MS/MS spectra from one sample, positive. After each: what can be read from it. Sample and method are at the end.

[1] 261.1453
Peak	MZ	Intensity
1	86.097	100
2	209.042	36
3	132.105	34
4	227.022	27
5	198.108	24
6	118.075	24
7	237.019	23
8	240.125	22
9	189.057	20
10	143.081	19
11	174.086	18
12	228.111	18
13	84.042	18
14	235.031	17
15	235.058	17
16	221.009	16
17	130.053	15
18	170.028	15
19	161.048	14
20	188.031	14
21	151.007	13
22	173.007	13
[M+H]+ of C11H20N2O5; a weak lead is gamma-Glutamylleucine, CC(C)CC(NC(=O)CCC(N)C(=O)O)C(=O)O or something close to it. Retention time: 1.8 min.

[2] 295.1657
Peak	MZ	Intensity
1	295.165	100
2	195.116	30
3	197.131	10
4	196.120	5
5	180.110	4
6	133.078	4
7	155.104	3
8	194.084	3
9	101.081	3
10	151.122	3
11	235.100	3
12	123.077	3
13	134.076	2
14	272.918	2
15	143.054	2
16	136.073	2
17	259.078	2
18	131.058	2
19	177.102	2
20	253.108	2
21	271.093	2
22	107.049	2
Composition C15H23N2O4+; not identified further. A better scan would help confirm this. Retention time: 2.3 min.

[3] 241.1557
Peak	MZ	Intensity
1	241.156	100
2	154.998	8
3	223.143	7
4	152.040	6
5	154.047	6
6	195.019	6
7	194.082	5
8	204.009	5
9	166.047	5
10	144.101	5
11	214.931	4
Best ion formula, uncertain: C12H21N2O3+. A better scan would help confirm this. Retention time: 2.2 min.

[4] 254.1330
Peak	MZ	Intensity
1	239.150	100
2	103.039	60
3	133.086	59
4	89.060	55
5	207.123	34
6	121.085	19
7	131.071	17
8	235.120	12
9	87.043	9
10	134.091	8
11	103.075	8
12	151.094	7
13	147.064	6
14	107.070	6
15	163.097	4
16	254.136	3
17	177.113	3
Fragments with one fitting formula: 121.085 C5H13O3+, 107.070 C4H11O3+, 103.039 C4H7O3+, 89.060 C4H9O2+. Retention time: 1.9 min.

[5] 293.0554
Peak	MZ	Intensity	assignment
1	265.062	100	C15H9N2O3+ (CO lost)
2	247.050	19
3	195.056	17
4	246.061	12
5	151.027	11
6	164.096	11
7	203.062	11
8	291.018	10
9	201.044	10
10	277.211	9
11	206.976	9
12	248.054	9
13	266.021	9
14	175.109	8
15	140.034	8
16	291.136	8
17	133.015	7
18	221.022	7
19	274.127	7
20	171.049	7
21	241.033	7
22	229.000	6
Best ion formula, uncertain: C16H9N2O4+. Estimated probability 0.61. Retention time: 1.0 min.

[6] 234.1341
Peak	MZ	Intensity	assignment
1	234.134	100	C10H20NO5+ (precursor)
2	216.122	32	C10H18NO4+ (H2O lost)
3	104.071	19	C4H10NO2+ (C6H10O3 lost)
4	112.037	7
5	198.109	6
6	90.055	6	C3H8NO2+ (C7H12O3 lost)
7	130.052	5
8	98.065	5
9	199.112	4
10	86.059	4
11	142.086	3	C7H12NO2+ (C3H8O3 lost)
12	188.075	3
13	89.059	3	C4H9O2+ (C6H11NO3 lost)
14	113.059	3	C6H9O2+ (C4H11NO3 lost)
15	91.060	3
16	225.046	3
17	87.042	3
18	86.097	3	C5H12N+ (C5H8O5 lost)
19	124.076	3	C7H10NO+ (C3H10O4 lost)
20	166.015	3
21	216.074	2
22	160.094	2
[M+H]+ of C10H19NO5; a weak lead is Hopantenic acid, CC(C)(CO)C(O)C(=O)NCCCC(=O)O or something close to it. A better scan would help confirm this. Estimated probability 0.52. Retention time: 1.9 min.
Ranked candidates for C10H19NO5 [M+H]+: Hopantenic acid, CC(C)(CO)C(O)C(=O)NCCCC(=O)O (32%); something else (68%)

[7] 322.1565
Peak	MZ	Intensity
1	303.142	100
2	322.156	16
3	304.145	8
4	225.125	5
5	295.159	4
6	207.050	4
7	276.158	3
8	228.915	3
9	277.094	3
Best ion formula, uncertain: C19H20N3O2+. A better scan would help confirm this. Retention time: 2.0 min.

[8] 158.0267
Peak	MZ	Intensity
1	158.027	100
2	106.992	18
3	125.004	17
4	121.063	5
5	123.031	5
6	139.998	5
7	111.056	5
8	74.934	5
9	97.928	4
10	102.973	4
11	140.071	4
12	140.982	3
Not annotated. Retention time: 0.8 min.

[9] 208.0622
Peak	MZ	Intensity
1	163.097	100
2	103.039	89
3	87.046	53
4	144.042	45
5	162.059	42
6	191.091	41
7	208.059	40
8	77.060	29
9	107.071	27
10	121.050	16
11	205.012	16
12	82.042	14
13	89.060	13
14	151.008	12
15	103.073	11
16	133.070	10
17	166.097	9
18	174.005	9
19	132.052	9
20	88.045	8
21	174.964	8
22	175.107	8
Fragments with one fitting formula: 107.071 C4H11O3+, 89.060 C4H9O2+, 77.060 C3H9O2+. Retention time: 1.0 min.

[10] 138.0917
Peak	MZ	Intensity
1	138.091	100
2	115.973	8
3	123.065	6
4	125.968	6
Best ion formula, uncertain: C8H12NO+. Retention time: 0.8 min.

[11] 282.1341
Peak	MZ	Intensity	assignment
1	282.134	100	C14H20NO5+ (precursor)
2	165.054	66	C9H9O3+ (C5H11NO2 lost)
3	118.086	62	C5H12NO2+ (C9H8O3 lost)
4	101.060	8	C5H9O2+ (C9H11NO3 lost)
5	100.075	8	C5H10NO+ (C9H10O4 lost)
6	166.058	7
7	123.043	5	C7H7O2+ (C7H13NO3 lost)
8	119.090	4
9	265.256	3
10	123.079	3
11	183.114	3
12	137.060	3
Best ion formula, uncertain: C14H20NO5+. Estimated probability 0.64. Retention time: 2.0 min.

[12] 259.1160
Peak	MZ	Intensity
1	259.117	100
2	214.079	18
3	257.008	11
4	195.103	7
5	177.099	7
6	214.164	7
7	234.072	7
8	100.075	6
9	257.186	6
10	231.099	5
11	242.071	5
Best ion formula, uncertain: C15H16NO3+. What was isolated is the M+1 isotope of that ion. Retention time: 2.3 min.

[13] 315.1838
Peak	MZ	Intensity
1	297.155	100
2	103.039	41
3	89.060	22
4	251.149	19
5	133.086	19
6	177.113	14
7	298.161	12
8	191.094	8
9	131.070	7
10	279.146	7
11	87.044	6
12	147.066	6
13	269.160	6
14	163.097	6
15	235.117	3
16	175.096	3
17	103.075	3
Likely magnesium adduct ion: MgC15H31O3S+. Estimated probability 0.50. Retention time: 2.2 min.

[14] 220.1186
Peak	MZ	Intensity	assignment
1	220.118	100	C9H18NO5+ (precursor)
2	202.110	38
3	90.055	34	C3H8NO2+ (C6H10O3 lost)
4	184.096	20	C9H14NO3+ (2 H2O lost)
5	98.023	5	C4H4NO2+ (C5H14O3 lost)
6	91.057	5
7	116.036	4
8	113.061	3	C6H9O2+ (C3H9NO3 lost)
9	116.015	3
10	210.043	3
11	117.044	3
12	142.088	3
13	174.114	3
14	172.106	2
15	85.061	2
16	83.058	2
17	148.092	2
18	217.111	2
19	103.074	2	C5H11O2+ (C4H7NO3 lost)
20	133.077	2
21	124.075	2	C7H10NO+ (C2H8O4 lost)
22	154.087	2	C8H12NO2+ (CH6O3 lost)
Composition C9H18NO5+; not identified further. A better scan would help confirm this. Estimated probability 0.98. Retention time: 0.9 min.

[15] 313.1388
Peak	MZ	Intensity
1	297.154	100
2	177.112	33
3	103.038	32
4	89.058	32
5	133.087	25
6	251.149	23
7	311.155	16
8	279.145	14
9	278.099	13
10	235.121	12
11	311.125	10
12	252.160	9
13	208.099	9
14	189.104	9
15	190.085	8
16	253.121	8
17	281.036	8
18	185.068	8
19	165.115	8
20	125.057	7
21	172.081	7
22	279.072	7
Best ion formula, uncertain: C14H21N2O6+. A better scan would help confirm this. Retention time: 2.1 min.

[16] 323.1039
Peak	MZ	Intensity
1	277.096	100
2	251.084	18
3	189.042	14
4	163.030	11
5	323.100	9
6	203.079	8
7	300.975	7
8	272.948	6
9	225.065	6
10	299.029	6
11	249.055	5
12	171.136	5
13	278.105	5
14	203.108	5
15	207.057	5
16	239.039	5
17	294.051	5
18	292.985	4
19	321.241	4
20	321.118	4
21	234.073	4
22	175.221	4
Likely metal adduct ion. Estimated probability 0.51. Retention time: 1.8 min.

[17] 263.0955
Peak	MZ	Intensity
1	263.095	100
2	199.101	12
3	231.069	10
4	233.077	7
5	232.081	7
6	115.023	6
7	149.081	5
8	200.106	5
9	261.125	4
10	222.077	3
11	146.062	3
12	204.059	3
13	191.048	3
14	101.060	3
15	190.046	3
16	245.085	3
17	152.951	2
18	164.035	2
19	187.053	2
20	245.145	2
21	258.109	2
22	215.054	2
Best ion formula, uncertain: C12H15N4OS+. Retention time: 1.1 min.

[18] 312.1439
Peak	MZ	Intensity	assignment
1	312.145	100	C15H22NO6+ (precursor)
2	195.064	71	C10H11O4+ (C5H11NO2 lost)
3	118.086	35	C5H12NO2+ (C10H10O4 lost)
4	101.060	11	C5H9O2+
5	196.071	7
6	290.093	6
7	149.066	6
8	123.077	5
9	124.087	5
10	291.070	5
11	265.021	5
12	208.096	5	C11H14NO3+ (C4H8O3 lost)
13	111.080	5	C7H11O+
14	121.066	4
15	310.186	4
16	202.980	4
17	269.040	4
18	184.071	4
19	100.068	4
20	177.054	4	C10H9O3+ (C5H13NO3 lost)
21	193.049	3	C10H9O4+ (C5H13NO2 lost)
22	293.049	3
Best ion formula, uncertain: C15H22NO6+. Estimated probability 0.67. Retention time: 1.9 min.

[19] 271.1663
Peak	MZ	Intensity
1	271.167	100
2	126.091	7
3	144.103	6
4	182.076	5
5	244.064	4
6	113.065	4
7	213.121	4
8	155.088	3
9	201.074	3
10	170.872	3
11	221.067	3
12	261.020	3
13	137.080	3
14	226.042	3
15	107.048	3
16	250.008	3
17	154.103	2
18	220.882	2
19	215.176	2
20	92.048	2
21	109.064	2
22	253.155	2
Losses from the precursor: H2O to 253.155. Retention time: 2.2 min.

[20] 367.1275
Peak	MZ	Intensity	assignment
1	321.123	100	C19H17N2O3+ (CH2O2 lost)
2	322.128	11
3	365.177	10
4	277.095	10	C14H15NO5+•
5	207.054	6
6	233.068	6
7	251.080	5
8	278.098	3
9	321.080	3
Best ion formula, uncertain: C20H19N2O5+. A better scan would help confirm this. Estimated probability 0.82. Retention time: 2.2 min.

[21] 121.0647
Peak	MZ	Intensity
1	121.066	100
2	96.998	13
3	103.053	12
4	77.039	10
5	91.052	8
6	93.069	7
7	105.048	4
Composition C8H9O+; not identified further. Retention time: 1.7 min.

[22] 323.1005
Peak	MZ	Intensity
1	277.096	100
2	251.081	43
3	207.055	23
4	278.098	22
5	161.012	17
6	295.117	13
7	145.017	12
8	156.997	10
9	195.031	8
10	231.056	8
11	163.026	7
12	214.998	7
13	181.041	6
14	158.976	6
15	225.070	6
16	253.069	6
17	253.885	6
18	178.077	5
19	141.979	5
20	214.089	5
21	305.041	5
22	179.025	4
Best ion formula, uncertain: C11H20N2O7P+. A better scan would help confirm this. Retention time: 1.8 min.

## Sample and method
Sample origin: Homo sapiens
Mass spectrometer: maXis impact HD
Preparation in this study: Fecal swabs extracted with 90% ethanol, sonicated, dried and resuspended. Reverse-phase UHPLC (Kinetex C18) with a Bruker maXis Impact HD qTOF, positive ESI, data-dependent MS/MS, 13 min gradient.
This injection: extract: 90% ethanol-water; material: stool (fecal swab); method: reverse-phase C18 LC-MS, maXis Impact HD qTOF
Dataset: American Gut Phase 1 - Metabolomics
